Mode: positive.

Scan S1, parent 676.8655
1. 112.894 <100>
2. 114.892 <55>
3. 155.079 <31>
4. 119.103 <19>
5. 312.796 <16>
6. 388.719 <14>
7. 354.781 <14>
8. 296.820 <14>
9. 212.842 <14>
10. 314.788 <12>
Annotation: Reads as inorganic or metal-containing ion. Estimated probability 0.65. Eluted at 0.2 min.

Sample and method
Organism: Homo sapiens
MS platform: maXis
Preparation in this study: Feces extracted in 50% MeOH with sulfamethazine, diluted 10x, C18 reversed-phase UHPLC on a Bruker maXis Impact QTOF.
Extract: 50% methanol
Material: feces
Clinical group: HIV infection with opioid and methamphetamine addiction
Method: C18 RP-UHPLC, Bruker maXis Impact
Treatment: no buffer
Study: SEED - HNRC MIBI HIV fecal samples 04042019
Keywords: CMI, SEED, HIV, fecal, Human
Accession: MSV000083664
